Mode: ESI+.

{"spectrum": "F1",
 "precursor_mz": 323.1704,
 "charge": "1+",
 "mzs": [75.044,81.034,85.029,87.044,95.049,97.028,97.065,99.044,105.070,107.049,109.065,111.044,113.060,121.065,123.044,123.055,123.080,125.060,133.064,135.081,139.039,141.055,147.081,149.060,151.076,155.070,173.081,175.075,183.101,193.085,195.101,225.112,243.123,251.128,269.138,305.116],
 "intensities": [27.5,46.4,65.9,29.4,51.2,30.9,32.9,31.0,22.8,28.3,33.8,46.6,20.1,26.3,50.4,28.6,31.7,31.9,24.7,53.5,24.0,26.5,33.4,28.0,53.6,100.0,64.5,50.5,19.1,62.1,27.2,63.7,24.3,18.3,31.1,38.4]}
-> Mass differences fit 3 H2O to 269.138. Ranked ion formulas (unconfirmed): C14H27O8+ (90% of fragment height). Top candidate: [M+H]+ of C14H26O8. If C14H27O8+: fragment formulas: 269.138 C14H21O5+, 251.128 C14H19O4+, 243.123 C12H19O5+, 225.112 C12H17O4+, 195.101 C11H15O3+, 193.085 C11H13O3+, 175.075 C11H11O2+, 173.081 C8H13O4+, 155.070 C8H11O3+, 151.076 C9H11O2+, 149.060 C9H9O2+, 147.081 C10H11O+, 141.055 C7H9O3+, 139.039 C7H7O3+, 135.081 C9H11O+, 133.064 C9H9O+, 125.060 C7H9O2+, 123.044 C7H7O2+, 121.065 C8H9O+, 113.060 C6H9O2+, 111.044 C6H7O2+, 109.065 C7H9O+, 107.049 C7H7O+, 105.070 C8H9+, 99.044 C5H7O2+, 97.065 C6H9O+, 97.028 C5H5O2+, 95.049 C6H7O+, 87.044 C4H7O2+, 85.029 C4H5O2+, 81.034 C5H5O+, 75.044 C3H7O2+. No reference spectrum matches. Observed at 1.1 min.

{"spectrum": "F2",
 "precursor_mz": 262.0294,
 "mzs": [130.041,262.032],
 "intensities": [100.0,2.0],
 "ann": ["C4H5FN3O+","C8H9FN3O4S+ (precursor)"]}
-> Tentatively Emtricitabine carboxylic acid, Nc1nc(=O)n(C2CSC(C(=O)O)O2)cc1F (C8H8FN3O4S, [M+H]+). Observed at 1.2 min.
Ranked candidates for C8H8FN3O4S [M+H]+: Emtricitabine carboxylic acid, Nc1nc(=O)n(C2CSC(C(=O)O)O2)cc1F (0.60) | something else (0.40)

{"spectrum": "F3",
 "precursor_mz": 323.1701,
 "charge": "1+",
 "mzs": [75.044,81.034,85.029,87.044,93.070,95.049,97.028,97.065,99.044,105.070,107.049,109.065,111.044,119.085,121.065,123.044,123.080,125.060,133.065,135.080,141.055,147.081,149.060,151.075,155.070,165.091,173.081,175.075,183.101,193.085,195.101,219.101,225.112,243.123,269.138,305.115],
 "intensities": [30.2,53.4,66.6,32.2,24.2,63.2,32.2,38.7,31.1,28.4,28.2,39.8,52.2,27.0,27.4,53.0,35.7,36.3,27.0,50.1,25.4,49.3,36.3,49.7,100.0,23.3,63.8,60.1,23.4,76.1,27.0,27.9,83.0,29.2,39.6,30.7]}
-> Mass differences fit 3 H2O to 269.138. Fragments with one fitting formula: 173.081 C8H13O4+, 123.044 C7H7O2+, 121.065 C8H9O+, 119.085 C9H11+, 111.044 C6H7O2+, 109.065 C7H9O+, 107.049 C7H7O+, 105.070 C8H9+, 99.044 C5H7O2+, 97.065 C6H9O+, 97.028 C5H5O2+, 95.049 C6H7O+, 93.070 C7H9+, 87.044 C4H7O2+, 85.029 C4H5O2+, 81.034 C5H5O+, 75.044 C3H7O2+. No confident formula. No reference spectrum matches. Observed at 1.2 min.

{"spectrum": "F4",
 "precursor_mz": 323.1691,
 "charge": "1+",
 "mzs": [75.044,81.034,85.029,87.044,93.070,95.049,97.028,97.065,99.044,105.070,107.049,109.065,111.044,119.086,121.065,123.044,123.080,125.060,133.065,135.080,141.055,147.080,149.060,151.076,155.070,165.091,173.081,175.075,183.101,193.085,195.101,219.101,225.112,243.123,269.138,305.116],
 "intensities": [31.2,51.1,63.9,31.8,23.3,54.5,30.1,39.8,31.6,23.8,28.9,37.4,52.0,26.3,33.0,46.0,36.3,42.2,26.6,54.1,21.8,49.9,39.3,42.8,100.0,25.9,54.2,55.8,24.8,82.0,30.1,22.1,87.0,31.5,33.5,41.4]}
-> Mass differences fit 3 H2O to 269.138. Fragments with one fitting formula: 173.081 C8H13O4+, 155.070 C8H11O3+, 151.076 C9H11O2+, 141.055 C7H9O3+, 135.080 C9H11O+, 125.060 C7H9O2+, 123.044 C7H7O2+, 121.065 C8H9O+, 119.086 C9H11+, 111.044 C6H7O2+, 109.065 C7H9O+, 107.049 C7H7O+, 105.070 C8H9+, 99.044 C5H7O2+, 97.065 C6H9O+, 97.028 C5H5O2+, 95.049 C6H7O+, 93.070 C7H9+, 87.044 C4H7O2+, 85.029 C4H5O2+, 81.034 C5H5O+, 75.044 C3H7O2+. No confident formula. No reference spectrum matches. Observed at 1.2 min.

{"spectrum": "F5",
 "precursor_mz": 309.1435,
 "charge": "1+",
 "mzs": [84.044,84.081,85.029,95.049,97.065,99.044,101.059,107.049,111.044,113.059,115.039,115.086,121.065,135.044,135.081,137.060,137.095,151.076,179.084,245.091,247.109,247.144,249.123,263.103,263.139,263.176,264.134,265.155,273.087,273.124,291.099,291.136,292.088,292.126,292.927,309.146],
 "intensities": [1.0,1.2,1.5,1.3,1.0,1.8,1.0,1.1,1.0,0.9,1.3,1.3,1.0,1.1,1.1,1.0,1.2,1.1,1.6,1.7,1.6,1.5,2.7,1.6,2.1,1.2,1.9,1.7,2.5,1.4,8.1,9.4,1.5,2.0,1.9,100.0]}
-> Ion formula probably C15H21N2O5+. This scan alone may not settle the call. Observed at 1.2 min.

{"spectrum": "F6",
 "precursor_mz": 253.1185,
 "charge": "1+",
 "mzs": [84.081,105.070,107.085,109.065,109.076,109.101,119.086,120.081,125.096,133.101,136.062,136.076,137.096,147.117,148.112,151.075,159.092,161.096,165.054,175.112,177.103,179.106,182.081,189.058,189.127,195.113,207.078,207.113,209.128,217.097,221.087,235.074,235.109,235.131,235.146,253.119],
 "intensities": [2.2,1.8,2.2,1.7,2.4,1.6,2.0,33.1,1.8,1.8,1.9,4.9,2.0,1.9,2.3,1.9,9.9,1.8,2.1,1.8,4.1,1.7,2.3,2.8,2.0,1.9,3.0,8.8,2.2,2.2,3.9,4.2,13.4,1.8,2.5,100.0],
 "ann": ["C5H10N+","C8H9+","C8H11+","C7H9O+","C6H9N2+","C8H13+","C9H11+","C8H10N+","C8H13O+","","","C8H10NO+","C9H13O+","C11H15+","C10H14N+","C9H11O2+","C10H11N2+ loss of C2H6O4","","C9H9O3+ loss of C3H8N2O","","C10H13N2O+ loss of C2H4O3","C11H15O2+ loss of CH2N2O2","C9H12NO3+ loss of C3H5NO","","","C10H15N2O2+ loss of C2H2O2","","C11H15N2O2+ loss of CH2O2","C11H17N2O2+ loss of CO2","C12H13N2O2+ loss of 2 H2O","","","","","","C12H17N2O4+ (precursor)"]}
-> C12H17N2O4+; most likely C12H16N2O4 as [M+H]+. No structure assigned. Observed at 1.3 min.

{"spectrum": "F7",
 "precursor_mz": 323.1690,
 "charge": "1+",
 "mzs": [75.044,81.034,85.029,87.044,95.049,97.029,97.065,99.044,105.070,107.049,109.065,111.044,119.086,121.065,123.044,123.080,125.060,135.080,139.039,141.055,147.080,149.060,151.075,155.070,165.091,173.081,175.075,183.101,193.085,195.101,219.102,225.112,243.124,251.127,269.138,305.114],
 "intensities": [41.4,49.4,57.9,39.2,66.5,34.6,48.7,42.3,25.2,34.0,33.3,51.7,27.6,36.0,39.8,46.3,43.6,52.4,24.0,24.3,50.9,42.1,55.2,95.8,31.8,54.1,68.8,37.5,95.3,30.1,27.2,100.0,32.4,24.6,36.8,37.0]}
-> Fragments with one fitting formula: 173.081 C8H13O4+, 155.070 C8H11O3+, 151.075 C9H11O2+, 141.055 C7H9O3+, 139.039 C7H7O3+, 135.080 C9H11O+, 125.060 C7H9O2+, 123.044 C7H7O2+, 121.065 C8H9O+, 119.086 C9H11+, 111.044 C6H7O2+, 109.065 C7H9O+, 107.049 C7H7O+, 105.070 C8H9+, 99.044 C5H7O2+, 97.065 C6H9O+, 97.029 C5H5O2+, 95.049 C6H7O+, 87.044 C4H7O2+, 85.029 C4H5O2+, 81.034 C5H5O+, 75.044 C3H7O2+. No confident formula. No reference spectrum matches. Observed at 1.3 min.

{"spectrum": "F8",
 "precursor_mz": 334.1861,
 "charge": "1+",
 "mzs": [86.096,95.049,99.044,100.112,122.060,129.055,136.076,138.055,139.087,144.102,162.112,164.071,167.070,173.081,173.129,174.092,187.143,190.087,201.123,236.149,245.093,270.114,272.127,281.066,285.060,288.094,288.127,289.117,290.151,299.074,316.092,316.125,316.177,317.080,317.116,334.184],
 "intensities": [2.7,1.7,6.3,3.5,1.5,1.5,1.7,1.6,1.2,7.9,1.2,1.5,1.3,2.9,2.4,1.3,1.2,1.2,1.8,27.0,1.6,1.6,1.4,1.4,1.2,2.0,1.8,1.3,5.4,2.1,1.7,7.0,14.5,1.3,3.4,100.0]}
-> Fragments with one fitting formula: 173.129 C8H17N2O2+, 173.081 C8H13O4+, 144.102 C7H14NO2+, 129.055 C6H9O3+, 122.060 C7H8NO+, 100.112 C6H14N+, 99.044 C5H7O2+, 95.049 C6H7O+, 86.096 C5H12N+. No confident formula. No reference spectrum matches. Observed at 1.4 min.

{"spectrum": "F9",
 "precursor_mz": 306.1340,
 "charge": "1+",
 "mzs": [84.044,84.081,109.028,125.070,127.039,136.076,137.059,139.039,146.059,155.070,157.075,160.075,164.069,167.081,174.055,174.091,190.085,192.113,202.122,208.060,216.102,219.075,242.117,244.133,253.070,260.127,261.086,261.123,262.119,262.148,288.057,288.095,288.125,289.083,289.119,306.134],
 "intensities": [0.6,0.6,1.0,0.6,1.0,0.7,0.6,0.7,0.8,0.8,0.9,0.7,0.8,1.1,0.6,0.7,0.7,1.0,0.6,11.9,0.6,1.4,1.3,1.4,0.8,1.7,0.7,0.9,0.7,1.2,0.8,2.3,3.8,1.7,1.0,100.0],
 "ann": ["C4H6NO+","C5H10N+","C6H5O2+","","C6H7O3+","C8H10NO+","C8H9O2+","C7H7O3+","C9H8NO+","C8H11O3+","","C10H10NO+","","","C10H8NO2+","C11H12NO+","C11H12NO2+","","C13H16NO+","C10H10NO4+ loss of C6H10O","C13H14NO2+ loss of C3H6O3","","C15H16NO2+ loss of CH2O2 + H2O","C15H18NO2+ loss of CH2O3","","","","","","","","","","","","C16H20NO5+ (precursor)"]}
-> C16H20NO5+; most likely C16H19NO5 as [M+H]+. No structure assigned. Observed at 1.4 min.
Ranked candidates for C16H19NO5 [M+H]+: CCCCC1(O)CC(=O)OCc2c1cc1n(c2=O)CCC1=O (0.17) | something else (0.83)

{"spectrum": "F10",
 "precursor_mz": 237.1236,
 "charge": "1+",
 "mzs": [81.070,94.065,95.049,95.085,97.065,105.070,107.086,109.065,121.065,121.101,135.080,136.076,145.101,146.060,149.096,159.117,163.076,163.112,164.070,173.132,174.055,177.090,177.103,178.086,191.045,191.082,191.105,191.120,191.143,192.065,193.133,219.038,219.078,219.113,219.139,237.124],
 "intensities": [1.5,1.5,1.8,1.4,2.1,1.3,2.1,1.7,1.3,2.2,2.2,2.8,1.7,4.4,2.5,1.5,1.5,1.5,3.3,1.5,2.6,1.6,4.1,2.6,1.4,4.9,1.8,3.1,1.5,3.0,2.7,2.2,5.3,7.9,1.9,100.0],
 "ann": ["C6H9+ (*C1=CCCCC1)","C6H8N+","C6H7O+","C7H11+","C6H9O+","C8H9+","C8H11+","C7H9O+","C8H9O+","","C9H11O+","C8H10NO+","C11H13+ loss of CH4N2O3","C9H8NO+ loss of C3H9NO2","C10H13O+ loss of C2H4N2O2","","C10H11O2+ loss of C2H6N2O","C11H15O+ loss of CH2N2O2","C9H10NO2+ loss of C3H7NO","","C10H8NO2+ loss of C2H9NO","C11H13O2+ loss of CH4N2O","","C10H12NO2+ loss of C2H5NO","","C10H11N2O2+ loss of C2H6O","","","","C10H10NO3+ loss of C2H7N","C11H17N2O+ loss of CO2","","","C12H15N2O2+ loss of H2O","","C12H17N2O3+ (precursor)"]}
-> [M+H]+ of C12H16N2O3, probably Cyclobarbital, CCC1(C2=CCCCC2)C(=O)NC(=O)NC1=O. Observed at 1.4 min.
Ranked candidates for C12H16N2O3 [M+H]+: Cyclobarbital, CCC1(C2=CCCCC2)C(=O)NC(=O)NC1=O (0.77) | 3-(4-aminophenyl)-2-(propanoylamino)propanoic acid, CCC(=O)NC(Cc1ccc(N)cc1)C(=O)O (0.03) | something else (0.20)

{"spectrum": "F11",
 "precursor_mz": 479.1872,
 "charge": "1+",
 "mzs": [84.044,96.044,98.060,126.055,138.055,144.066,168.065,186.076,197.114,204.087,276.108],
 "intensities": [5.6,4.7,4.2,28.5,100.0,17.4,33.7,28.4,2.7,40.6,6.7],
 "ann": ["C4H6NO+","C5H6NO+","C5H8NO+","C6H8NO2+","C7H8NO2+","C6H10NO3+","C8H10NO3+","C8H12NO4+","","C8H14NO5+","C11H18NO7+"]}
-> Likely (NAG)(NAM)-None, CC(=O)NC1C(OC2C(CO)OC(O)C(NC(C)=O)C2OC(C)C(=O)O)OC(CO)C(O)C1O or a close isomer (C19H32N2O13, [M+H-H2O]+). Likely class: Organooxygen compounds. Observed at 1.5 min.
Ranked candidates: (NAG)(NAM)-None, CC(=O)NC1C(OC2C(CO)OC(O)C(NC(C)=O)C2OC(C)C(=O)O)OC(CO)C(O)C1O as [M+H-H2O]+ (0.48) | (NAG)(anNAM)-None, CC(=O)NC1C(OC2C3COC(O3)C(NC(C)=O)C2OC(C)C(=O)O)OC(CO)C(O)C1O as [M+H]+ (0.07) | beta-MurNAc-(1->4)-GlcpNAc, CC(=O)NC1C(O)OC(CO)C(OC2OC(CO)C(O)C(OC(C)C(=O)O)C2NC(C)=O)C1O as [M+H-H2O]+ (0.07) | CC(=O)NC1C(OC(=O)C(C)OC2C(O)C(CO)OC(O)C2NC(C)=O)OC(CO)C(O)C1O as [M+H-H2O]+ (0.03) | something else (0.35)

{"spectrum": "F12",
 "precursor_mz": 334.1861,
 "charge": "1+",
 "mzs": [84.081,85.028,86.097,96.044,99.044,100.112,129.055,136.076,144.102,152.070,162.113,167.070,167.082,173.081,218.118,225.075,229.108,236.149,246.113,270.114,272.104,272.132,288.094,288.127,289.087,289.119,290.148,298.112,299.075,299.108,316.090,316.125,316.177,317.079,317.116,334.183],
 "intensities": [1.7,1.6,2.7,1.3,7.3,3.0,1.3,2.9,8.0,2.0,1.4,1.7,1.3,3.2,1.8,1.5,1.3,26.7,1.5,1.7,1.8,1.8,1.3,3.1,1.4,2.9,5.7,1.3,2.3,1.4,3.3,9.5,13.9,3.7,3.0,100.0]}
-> Fragments with one fitting formula: 144.102 C7H14NO2+, 100.112 C6H14N+, 99.044 C5H7O2+, 86.097 C5H12N+, 85.028 C4H5O2+, 84.081 C5H10N+. No confident formula. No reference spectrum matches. Observed at 1.5 min.

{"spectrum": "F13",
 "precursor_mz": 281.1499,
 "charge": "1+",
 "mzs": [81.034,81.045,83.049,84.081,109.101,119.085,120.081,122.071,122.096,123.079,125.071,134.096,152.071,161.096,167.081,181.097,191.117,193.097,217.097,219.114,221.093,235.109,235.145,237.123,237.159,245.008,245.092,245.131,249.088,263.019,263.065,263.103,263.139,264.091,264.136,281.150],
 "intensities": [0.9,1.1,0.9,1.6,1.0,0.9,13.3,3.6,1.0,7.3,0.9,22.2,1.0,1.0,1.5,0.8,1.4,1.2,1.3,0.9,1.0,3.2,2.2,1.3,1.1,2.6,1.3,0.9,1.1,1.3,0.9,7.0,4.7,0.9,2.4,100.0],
 "ann": ["C5H5O+","C4H5N2+","C5H7O+","C5H10N+","C8H13+","C9H11+","C8H10N+","","C8H12N+","","C6H9N2O+","C9H12N+","C8H10NO2+","C11H13O+","C8H11N2O2+","","C11H15N2O+ loss of C3H6O3","C10H13N2O2+ loss of C4H8O2","C12H13N2O2+ loss of C2H8O2","C12H15N2O2+ loss of C2H6O2","","","C13H19N2O2+ loss of CH2O2","C12H17N2O3+ loss of C2H4O","C13H21N2O2+ loss of CO2","","","","","","","","C14H19N2O3+ loss of H2O","","","C14H21N2O4+ (precursor)"]}
-> C14H21N2O4+; most likely C14H20N2O4 as [M+H]+. No structure assigned. Observed at 1.5 min.
Ranked candidates for C14H20N2O4 [M+H]+: CNC(Cc1ccccc1)C(=O)NC(C(=O)O)C(C)O (0.13) | 2-[[4-(dimethylamino)phenyl]methylamino]pentanedioic acid, CN(C)c1ccc(CNC(CCC(=O)O)C(=O)O)cc1 (0.06) | something else (0.81)

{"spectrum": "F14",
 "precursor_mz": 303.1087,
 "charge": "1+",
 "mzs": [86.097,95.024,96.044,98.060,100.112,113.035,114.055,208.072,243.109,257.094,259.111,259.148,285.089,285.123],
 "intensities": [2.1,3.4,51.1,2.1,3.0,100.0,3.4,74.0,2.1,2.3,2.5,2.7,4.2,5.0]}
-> Ranked ion formulas (unconfirmed): C14H15N4O4+ (80% of fragment height). Top candidate: [M+H]+ of C14H14N4O4. If C14H15N4O4+: peaks explained: 208.072 C9H10N3O3+, 113.035 C4H5N2O2+, 96.044 C5H6NO+. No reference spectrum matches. Observed at 1.6 min.

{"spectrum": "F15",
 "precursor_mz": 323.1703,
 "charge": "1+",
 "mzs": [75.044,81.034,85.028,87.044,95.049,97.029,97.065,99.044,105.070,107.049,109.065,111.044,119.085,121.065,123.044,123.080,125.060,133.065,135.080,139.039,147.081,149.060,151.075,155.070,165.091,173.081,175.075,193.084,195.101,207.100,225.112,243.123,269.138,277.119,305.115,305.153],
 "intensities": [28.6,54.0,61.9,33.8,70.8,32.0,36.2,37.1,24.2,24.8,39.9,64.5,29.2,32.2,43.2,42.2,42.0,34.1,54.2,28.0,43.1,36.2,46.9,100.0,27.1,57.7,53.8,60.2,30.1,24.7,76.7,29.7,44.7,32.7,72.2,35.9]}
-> Mass differences fit 3 H2O to 269.138. Fragments with one fitting formula: 173.081 C8H13O4+, 123.044 C7H7O2+, 121.065 C8H9O+, 119.085 C9H11+, 111.044 C6H7O2+, 109.065 C7H9O+, 107.049 C7H7O+, 105.070 C8H9+, 99.044 C5H7O2+, 97.065 C6H9O+, 97.029 C5H5O2+, 95.049 C6H7O+, 87.044 C4H7O2+, 85.028 C4H5O2+, 81.034 C5H5O+, 75.044 C3H7O2+. No confident formula. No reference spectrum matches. Observed at 1.6 min.

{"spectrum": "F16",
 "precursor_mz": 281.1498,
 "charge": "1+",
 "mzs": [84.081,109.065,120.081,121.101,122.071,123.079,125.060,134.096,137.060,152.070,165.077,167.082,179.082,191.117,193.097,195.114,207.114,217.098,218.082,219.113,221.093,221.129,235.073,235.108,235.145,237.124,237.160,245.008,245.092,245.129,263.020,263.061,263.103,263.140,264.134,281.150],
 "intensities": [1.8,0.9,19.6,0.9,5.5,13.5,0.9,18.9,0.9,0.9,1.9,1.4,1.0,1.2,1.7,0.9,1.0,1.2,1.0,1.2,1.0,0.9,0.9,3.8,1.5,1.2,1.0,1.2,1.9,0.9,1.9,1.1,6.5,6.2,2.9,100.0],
 "ann": ["C5H10N+","C7H9O+","C8H10N+","","","","C7H9O2+","C9H12N+","C8H9O2+","C8H10NO2+","","C8H11N2O2+","C9H11N2O2+","C11H15N2O+ loss of C3H6O3","C10H13N2O2+ loss of C4H8O2","","","C12H13N2O2+ loss of C2H8O2","C12H12NO3+ loss of C2H9NO","C12H15N2O2+ loss of C2H6O2","C11H13N2O3+ loss of C3H8O","C12H17N2O2+ loss of C2H4O2","","C12H15N2O3+ loss of C2H6O","C13H19N2O2+ loss of CH2O2","C12H17N2O3+ loss of C2H4O","C13H21N2O2+ loss of CO2","","","C14H17N2O2+ loss of 2 H2O","","","","C14H19N2O3+ loss of H2O","","C14H21N2O4+ (precursor)"]}
-> C14H21N2O4+; most likely C14H20N2O4 as [M+H]+. No structure assigned. Likely class: Carboxylic acids and derivatives. Observed at 1.6 min.
Ranked candidates for C14H20N2O4 [M+H]+: CNC(Cc1ccccc1)C(=O)NC(C(=O)O)C(C)O (0.13) | 2-[[4-(dimethylamino)phenyl]methylamino]pentanedioic acid, CN(C)c1ccc(CNC(CCC(=O)O)C(=O)O)cc1 (0.06) | something else (0.81)

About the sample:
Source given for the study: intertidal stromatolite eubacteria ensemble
Mass spectrometer: Q Exactive
Study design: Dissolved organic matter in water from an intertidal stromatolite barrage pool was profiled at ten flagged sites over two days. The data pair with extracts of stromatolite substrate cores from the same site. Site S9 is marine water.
Site: S3
Method: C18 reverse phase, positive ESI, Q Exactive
Setting: stromatolite barrage pool
Material: pool water (dissolved organic matter)
Title: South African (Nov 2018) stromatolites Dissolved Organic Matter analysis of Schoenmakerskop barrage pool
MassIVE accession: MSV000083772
